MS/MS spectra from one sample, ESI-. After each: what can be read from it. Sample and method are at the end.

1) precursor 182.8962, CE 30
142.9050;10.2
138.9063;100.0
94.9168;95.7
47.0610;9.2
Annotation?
Reads as inorganic or metal-containing ion. (p = 0.65). RT 2.3 min.

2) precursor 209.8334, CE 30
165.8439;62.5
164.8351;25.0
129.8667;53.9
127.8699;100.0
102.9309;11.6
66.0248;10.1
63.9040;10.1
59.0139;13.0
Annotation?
Reads as inorganic or metal-containing ion. (p = 0.80). RT 2.2 min.

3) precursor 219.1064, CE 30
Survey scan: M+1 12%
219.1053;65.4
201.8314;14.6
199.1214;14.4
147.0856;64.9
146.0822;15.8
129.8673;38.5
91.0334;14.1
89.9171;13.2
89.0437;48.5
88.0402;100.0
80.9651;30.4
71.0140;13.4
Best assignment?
The ion is C9H16NO5-. The selected precursor is its M+1 isotope peak. RT 2.3 min.

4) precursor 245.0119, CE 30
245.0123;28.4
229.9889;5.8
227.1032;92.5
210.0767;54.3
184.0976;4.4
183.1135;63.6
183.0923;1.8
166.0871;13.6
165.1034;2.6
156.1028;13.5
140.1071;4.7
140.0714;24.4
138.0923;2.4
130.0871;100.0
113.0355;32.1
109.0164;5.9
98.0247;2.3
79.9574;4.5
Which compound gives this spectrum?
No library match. No confident formula. The spectrum may be mixed. RT 2.9 min.

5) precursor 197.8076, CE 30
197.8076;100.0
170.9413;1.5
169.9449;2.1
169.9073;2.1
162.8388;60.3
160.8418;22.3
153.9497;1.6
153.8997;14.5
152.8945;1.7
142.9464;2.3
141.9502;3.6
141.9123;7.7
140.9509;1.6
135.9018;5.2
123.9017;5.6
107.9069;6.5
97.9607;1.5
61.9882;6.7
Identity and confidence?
Reads as inorganic or metal-containing ion. A better scan would help confirm this. (p = 0.78). RT 1.5 min.

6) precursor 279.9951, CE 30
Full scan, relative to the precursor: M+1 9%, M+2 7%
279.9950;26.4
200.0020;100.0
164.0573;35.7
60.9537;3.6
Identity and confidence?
Ion C8H10NO6S2-, likely [M-H]- of C8H11NO6S2; structure open. A better scan would help confirm this. (p = 0.93). RT 1.2 min.
Fragment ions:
- 279.9950 C8H10NO6S2- precursor
- 200.0020 C7H6NO4S-

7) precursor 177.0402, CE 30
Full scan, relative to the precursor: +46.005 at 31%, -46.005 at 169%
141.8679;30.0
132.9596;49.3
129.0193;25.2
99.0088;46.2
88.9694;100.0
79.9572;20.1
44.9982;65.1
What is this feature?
The ion is C6H9O6-. Much of the strong signal is not assigned to this ion. RT 1.5 min.

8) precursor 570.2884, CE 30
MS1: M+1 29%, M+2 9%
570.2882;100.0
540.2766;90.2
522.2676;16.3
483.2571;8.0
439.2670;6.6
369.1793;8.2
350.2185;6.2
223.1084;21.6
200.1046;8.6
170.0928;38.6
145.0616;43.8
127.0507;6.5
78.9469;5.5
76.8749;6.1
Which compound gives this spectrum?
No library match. No confident formula. RT 3.0 min.

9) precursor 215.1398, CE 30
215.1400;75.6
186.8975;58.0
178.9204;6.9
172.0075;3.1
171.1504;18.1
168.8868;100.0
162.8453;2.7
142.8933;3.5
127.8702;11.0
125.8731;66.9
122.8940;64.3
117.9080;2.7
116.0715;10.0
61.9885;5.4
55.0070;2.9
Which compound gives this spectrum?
The ion is C10H19N2O3-. Much of the strong signal is not assigned to this ion. The spectrum may be mixed. RT 1.5 min.

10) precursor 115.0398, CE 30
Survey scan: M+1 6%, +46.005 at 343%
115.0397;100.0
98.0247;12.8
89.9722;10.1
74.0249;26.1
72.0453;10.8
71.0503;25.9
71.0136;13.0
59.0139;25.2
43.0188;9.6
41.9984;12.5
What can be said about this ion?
Ion C5H7O3-, likely [M-H]- of C5H8O3; structure open. Class: Fatty Acyls. (p = 0.98). RT 3.0 min.
Chance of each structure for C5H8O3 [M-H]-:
- 5-oxopentanoate, O=CCCCC(=O)O: 0.56
- Levulinic acid, CC(=O)CCC(=O)O: 0.04
- not listed: 0.40
Fragment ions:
- 115.0397 C5H7O3- precursor
- 71.0503 C4H7O-
- 71.0136 C3H3O2-
- 59.0139 C2H3O2-
- 43.0188 C2H3O-

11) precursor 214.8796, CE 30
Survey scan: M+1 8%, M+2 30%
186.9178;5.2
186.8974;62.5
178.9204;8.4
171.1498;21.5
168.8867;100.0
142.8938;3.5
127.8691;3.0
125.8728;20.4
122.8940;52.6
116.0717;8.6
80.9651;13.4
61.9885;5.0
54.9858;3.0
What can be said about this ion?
Reads as inorganic or metal-containing ion. (p = 0.80). RT 1.5 min.

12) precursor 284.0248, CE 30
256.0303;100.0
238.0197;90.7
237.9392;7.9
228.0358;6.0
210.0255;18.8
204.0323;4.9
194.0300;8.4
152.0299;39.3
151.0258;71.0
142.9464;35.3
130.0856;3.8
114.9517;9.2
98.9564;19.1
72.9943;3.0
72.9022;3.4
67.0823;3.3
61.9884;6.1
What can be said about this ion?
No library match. No confident formula. Neutral losses: CO to 256.0303, CH2O2 to 238.0197, C2H2O3 to 210.0255. RT 1.2 min.

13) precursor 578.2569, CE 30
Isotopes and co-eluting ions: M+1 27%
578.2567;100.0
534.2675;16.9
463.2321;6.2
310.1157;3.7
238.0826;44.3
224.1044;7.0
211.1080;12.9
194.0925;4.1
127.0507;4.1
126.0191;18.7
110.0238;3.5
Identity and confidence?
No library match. No confident formula. Neutral losses: CO2 to 534.2675. RT 3.0 min.

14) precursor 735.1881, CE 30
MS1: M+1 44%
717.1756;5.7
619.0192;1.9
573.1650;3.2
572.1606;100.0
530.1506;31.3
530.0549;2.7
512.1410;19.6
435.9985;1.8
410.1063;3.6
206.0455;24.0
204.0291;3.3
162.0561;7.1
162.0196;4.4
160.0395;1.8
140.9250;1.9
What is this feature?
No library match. Formula candidates: C32H35N2O18-, score 0.19; C40H30F3N4O5S-, score 0.09. RT 3.0 min.

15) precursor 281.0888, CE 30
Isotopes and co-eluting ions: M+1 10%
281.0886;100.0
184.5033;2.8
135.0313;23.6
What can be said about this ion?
Ion C11H13N4O5-, likely [M-H]- of C11H14N4O5; structure open. A better scan would help confirm this. (p = 0.78). RT 1.6 min.
Chance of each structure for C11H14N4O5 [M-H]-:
- 2'-O-Methylinosine, COC1C(O)C(CO)OC1n1cnc2c(O)ncnc21: 0.05
- CC(O)C1OC(n2cnc3c(=O)[nH]cnc32)C(O)C1O: 0.03
- CC1(O)C(O)C(CO)OC1n1cnc2c(=O)[nH]cnc21: 0.03
- not listed: 0.89
Fragment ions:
- 281.0886 C11H13N4O5- precursor
- 135.0313 C5H3N4O-

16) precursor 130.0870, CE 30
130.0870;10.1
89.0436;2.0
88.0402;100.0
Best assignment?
Ion C6H12NO2-, likely [M-H]- of C6H13NO2; structure open. A better scan would help confirm this. (p = 0.83) The spectrum may be mixed. RT 1.1 min.
Fragment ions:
- 130.0870 C6H12NO2- precursor
- 88.0402 C3H6NO2-

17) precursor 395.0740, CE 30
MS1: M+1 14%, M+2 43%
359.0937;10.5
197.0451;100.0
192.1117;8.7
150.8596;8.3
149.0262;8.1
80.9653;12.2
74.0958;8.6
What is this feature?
Best ion formula, uncertain: C15H20ClO10-. (p = 0.51). RT 3.0 min.
Fragment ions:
- 197.0451 C9H9O5-

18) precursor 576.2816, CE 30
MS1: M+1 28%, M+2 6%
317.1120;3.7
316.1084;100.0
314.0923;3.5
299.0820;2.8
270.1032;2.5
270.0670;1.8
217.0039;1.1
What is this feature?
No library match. No confident formula. RT 1.1 min.

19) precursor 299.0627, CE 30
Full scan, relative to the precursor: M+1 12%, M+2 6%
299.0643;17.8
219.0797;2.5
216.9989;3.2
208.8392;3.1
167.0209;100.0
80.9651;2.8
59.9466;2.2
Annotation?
Best ion formula, uncertain: C10H11N4O7-. (p = 0.68). RT 1.4 min.
Chance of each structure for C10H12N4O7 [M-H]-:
- O=c1[nH]c2c(=O)[nH]c(=O)n(C3OC(CO)C(O)C3O)c2[nH]1: 0.27
- O=c1[nH]c(=O)c2[nH]c(=O)n(C3OC(CO)C(O)C3O)c2[nH]1: 0.15
- OCC1OC(n2c(O)nc(O)c3nc(O)nc2-3)C(O)C1O: 0.07
- not listed: 0.51
Fragment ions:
- 299.0643 C10H11N4O7- precursor
- 167.0209 C5H3N4O3-

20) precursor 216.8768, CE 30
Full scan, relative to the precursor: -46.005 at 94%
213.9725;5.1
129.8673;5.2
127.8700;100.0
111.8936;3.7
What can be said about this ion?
Reads as inorganic or metal-containing ion. (p = 0.65). RT 2.8 min.

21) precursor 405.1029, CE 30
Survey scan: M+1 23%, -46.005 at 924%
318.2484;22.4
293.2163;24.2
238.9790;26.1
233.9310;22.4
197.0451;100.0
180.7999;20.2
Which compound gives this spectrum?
Best ion formula, uncertain: C16H21O12-. RT 3.0 min.

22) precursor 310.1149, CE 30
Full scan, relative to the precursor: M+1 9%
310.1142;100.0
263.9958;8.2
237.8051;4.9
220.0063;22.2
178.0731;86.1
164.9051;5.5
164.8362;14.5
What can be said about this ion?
Tentatively N2,N2-Dimethylguanosine, CN(C)c1nc2c(ncn2C2OC(CO)C(O)C2O)c(=O)[nH]1 or a related isomer (C12H17N5O5, [M-H]-). (p = 0.58). RT 2.5 min.
Chance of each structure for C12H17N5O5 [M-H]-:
- N2,N2-Dimethylguanosine, CN(C)c1nc2c(ncn2C2OC(CO)C(O)C2O)c(=O)[nH]1: 0.17
- CCNc1nc2c(=O)[nH]cnc2n1C1OC(CO)C(O)C1O: 0.04
- CCNc1nc2c(ncn2C2OC(CO)C(O)C2O)c(=O)[nH]1: 0.03
- not listed: 0.76
Fragment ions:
- 310.1142 C12H16N5O5- precursor
- 178.0731 C7H8N5O-

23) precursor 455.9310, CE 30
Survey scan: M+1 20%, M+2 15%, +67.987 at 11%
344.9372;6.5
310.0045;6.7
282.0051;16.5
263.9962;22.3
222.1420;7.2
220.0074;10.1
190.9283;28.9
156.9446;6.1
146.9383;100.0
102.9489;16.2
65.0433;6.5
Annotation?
Reads as inorganic or metal-containing ion. (p = 0.80). RT 1.9 min.

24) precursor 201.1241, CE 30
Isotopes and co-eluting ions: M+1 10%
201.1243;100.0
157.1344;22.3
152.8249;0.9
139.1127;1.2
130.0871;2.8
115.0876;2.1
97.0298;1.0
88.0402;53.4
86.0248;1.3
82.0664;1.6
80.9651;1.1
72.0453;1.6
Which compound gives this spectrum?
Likely Ala-Leu, CC(C)CC(NC(=O)C(C)N)C(=O)O or a close isomer (C9H18N2O3, [M-H]-). Class: Carboxylic acids and derivatives. (p = 0.77). RT 1.2 min.
Chance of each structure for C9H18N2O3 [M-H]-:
- Ala-Leu, CC(C)CC(NC(=O)C(C)N)C(=O)O: 0.77
- Ala-Ile, CCC(C)C(NC(=O)C(C)N)C(=O)O: 0.03
- not listed: 0.20
Fragment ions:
- 201.1243 C9H17N2O3- precursor
- 157.1344 C8H17N2O-
- 130.0871 C6H12NO2-
- 88.0402 C3H6NO2-

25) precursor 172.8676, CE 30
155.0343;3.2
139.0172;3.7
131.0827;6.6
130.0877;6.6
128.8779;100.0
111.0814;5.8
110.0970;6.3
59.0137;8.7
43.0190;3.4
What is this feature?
Reads as inorganic or metal-containing ion. (p = 0.80). RT 1.5 min.

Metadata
Sample origin: Mus musculus
Mass spectrometer: Thermo Orbitrap Exploris 120
Treatment: sodium fluoride (gavage)
Material: ileal contents
Dose: 12 mg/kg
Time: 8 weeks
Strain: C57BL/6J
Extract: 80% methanol-water
Study: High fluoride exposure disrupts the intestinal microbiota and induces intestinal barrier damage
